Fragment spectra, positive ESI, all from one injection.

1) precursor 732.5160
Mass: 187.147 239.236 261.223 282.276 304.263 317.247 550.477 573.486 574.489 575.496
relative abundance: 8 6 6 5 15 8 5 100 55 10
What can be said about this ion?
Ion formula probably C39H75NO9P+. (p = 0.61). tR 493 s.

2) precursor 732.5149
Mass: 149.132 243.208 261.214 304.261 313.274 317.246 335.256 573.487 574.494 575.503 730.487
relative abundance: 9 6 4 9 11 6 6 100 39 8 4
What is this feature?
Ion formula probably C39H75NO9P+. Likely class: Glycerophospholipids. (p = 0.90). tR 495 s.

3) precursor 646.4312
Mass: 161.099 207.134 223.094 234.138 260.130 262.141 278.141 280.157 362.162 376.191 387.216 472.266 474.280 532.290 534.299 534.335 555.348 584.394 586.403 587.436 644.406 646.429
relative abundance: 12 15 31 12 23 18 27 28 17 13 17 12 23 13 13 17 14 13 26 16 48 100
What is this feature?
Ion formula probably C35H61NNaO8+. A better scan would help confirm this. (p = 0.72). tR 499 s.

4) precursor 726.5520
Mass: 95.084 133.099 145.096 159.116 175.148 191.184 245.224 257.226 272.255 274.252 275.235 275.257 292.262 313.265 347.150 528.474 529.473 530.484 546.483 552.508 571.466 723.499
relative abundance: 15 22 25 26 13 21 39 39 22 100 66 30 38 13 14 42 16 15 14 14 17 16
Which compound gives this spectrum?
Likely formula C41H75NO9 ([M+H]+, ion C41H76NO9+). (p = 0.87). tR 477 s.

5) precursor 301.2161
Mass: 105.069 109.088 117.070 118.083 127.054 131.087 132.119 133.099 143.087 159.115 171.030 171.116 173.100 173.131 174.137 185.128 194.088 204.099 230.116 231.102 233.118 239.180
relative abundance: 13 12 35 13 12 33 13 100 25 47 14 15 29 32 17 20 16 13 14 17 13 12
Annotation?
Ion formula C20H29O2+; adduct and structure open. Much of the strong signal is not assigned to this ion. tR 399 s.

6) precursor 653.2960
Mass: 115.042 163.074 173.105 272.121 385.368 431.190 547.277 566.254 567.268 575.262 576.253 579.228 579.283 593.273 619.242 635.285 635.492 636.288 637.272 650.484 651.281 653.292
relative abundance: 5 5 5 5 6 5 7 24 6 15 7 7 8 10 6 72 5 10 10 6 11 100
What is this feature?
Mass differences fit H2O to 635.285, C2H4O2 to 593.273. Ion formula probably C37H41N4O7+. (p = 0.81). tR 438 s.

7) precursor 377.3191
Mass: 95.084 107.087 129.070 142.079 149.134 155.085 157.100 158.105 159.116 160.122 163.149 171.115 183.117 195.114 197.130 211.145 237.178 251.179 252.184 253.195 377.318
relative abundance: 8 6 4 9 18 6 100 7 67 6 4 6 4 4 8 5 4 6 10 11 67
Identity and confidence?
Ion formula probably C28H41+. (p = 0.75). tR 489 s.

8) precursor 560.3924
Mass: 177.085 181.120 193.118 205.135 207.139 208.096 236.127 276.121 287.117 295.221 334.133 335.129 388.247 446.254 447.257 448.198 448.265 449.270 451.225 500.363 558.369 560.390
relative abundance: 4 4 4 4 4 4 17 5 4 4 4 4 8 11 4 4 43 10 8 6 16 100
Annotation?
Ion formula C31H55NNaO6+; adduct and structure open. A better scan would help confirm this. (p = 0.93). tR 499 s.

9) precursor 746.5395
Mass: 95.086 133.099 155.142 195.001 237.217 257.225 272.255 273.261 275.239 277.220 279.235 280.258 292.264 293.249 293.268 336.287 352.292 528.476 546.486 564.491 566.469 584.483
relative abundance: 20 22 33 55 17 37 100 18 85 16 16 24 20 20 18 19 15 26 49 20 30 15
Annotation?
Mass differences fit C6H10O5 to 584.483. Small ions: 95.086 C7H11+. Formula: undetermined. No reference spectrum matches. tR 472 s.

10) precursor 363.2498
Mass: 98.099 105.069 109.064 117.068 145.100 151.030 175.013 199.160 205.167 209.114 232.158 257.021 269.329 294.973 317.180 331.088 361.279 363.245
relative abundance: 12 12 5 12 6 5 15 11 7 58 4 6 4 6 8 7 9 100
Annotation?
Formula candidates: C17H35N2O6+ 0.16. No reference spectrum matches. tR 428 s.

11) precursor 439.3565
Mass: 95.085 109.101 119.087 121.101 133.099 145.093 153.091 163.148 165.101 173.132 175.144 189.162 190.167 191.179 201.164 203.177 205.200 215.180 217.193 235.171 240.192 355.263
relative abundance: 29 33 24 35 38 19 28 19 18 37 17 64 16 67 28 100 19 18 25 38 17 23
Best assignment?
Ion formula C30H47O2+; adduct and structure open. tR 426 s.

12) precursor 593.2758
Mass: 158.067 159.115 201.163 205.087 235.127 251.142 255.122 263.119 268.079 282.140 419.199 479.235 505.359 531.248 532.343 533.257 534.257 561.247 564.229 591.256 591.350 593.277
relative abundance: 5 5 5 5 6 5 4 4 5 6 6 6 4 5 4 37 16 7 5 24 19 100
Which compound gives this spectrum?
Mass differences fit CH4O to 561.247, C2H4O2 to 533.257. Ion formula probably C35H37N4O5+. (p = 0.60). tR 470 s.

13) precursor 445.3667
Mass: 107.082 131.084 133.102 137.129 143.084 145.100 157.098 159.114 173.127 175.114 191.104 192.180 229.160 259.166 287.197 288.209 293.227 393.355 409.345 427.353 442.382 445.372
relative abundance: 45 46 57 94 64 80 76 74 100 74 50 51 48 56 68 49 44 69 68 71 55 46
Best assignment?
Mass differences fit 2 H2O to 409.345. Ion formula probably C29H49O3+. Much of the strong signal is not assigned to this ion. tR 501 s.

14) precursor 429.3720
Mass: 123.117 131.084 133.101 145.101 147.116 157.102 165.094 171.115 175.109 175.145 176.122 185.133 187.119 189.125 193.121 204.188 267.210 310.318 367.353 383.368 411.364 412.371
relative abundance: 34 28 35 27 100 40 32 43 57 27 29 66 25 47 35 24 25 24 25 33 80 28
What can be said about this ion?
Mass differences fit CH2O2 to 383.368. Ion formula C29H49O2+; adduct and structure open. Much of the strong signal is not assigned to this ion. tR 457 s.

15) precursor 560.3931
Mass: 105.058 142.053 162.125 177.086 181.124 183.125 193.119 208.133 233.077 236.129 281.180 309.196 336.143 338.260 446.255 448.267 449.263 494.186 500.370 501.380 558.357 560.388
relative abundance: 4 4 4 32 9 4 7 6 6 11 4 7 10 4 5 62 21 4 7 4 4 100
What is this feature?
Mass differences fit C2H4O2 to 500.370. Ion formula C31H55NNaO6+; adduct and structure open. A better scan would help confirm this. (p = 0.91). tR 497 s.

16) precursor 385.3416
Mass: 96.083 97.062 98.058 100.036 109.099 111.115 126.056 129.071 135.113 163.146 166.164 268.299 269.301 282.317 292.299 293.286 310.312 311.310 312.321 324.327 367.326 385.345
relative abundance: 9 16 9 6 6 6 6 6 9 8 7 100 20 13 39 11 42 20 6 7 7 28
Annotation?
Ion formula probably C22H45N2O3+. A better scan would help confirm this. (p = 0.83). tR 395 s.

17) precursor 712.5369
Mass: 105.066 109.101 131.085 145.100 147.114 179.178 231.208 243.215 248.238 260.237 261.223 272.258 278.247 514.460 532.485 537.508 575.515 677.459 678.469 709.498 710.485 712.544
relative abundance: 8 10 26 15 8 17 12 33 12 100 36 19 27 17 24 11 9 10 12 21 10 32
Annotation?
Ion formula probably C40H74NO9+. (p = 0.83). tR 467 s.

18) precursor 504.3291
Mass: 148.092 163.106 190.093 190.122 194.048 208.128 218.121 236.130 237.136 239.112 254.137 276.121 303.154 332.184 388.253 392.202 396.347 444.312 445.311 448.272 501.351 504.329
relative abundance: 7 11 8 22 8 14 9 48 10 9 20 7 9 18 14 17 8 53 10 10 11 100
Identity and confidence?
Ion formula C27H47NNaO6+; adduct and structure open. A better scan would help confirm this. tR 459 s.

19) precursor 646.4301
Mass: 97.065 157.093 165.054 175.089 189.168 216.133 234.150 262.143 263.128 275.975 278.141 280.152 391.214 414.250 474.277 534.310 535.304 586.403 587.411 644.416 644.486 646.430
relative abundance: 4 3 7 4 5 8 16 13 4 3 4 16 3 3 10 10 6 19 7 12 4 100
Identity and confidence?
Ion formula probably C35H61NNaO8+. A better scan would help confirm this. (p = 0.73). tR 498 s.

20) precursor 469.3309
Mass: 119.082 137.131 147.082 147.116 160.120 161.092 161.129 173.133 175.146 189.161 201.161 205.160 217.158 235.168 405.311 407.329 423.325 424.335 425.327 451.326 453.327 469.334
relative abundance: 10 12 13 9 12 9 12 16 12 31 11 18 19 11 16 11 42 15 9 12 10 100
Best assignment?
Mass differences fit CH2O2 to 423.325. Ion formula C30H45O4+; adduct and structure open. tR 390 s.

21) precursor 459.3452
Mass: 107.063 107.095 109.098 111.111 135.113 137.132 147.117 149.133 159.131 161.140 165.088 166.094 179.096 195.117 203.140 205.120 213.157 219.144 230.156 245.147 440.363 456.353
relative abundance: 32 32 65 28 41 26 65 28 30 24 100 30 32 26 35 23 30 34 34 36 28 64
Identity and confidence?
Ion formula probably C29H47O4+. This spectrum alone may not be enough to confirm it. tR 445 s.

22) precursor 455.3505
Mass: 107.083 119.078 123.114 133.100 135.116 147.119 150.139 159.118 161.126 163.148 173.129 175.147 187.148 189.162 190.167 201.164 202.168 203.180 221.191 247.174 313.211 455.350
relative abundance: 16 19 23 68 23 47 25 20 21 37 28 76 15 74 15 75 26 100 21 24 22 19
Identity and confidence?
Likely formula C30H46O3 ([M+H]+, ion C30H47O3+). (p = 0.76). tR 402 s.
Candidates for C30H46O3 [M+H]+, with the chance of each: 10% 3-Hydroxy-11-ursen-28,13-olide, CC1CCC23CCC4(C)C5(C)CCC6C(C)(C)C(O)CCC6(C)C5C=CC4(OC2=O)C3C1C; 90% not listed

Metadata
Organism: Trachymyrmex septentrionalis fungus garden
Acquired on: maXis
Study design: Fungus garden extracts from Trachymyrmex septentrionalis ant colonies were profiled by LC-MS/MS to test an ion identity networking workflow. The design is observational across colonies, with methanol blanks and a standard mix.
Method: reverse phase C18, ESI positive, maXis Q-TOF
Extract: dichloromethane-methanol 2:1
Latitude and longitude as deposited: 34.58 N, 78.45 W
Material: fungus garden
Study: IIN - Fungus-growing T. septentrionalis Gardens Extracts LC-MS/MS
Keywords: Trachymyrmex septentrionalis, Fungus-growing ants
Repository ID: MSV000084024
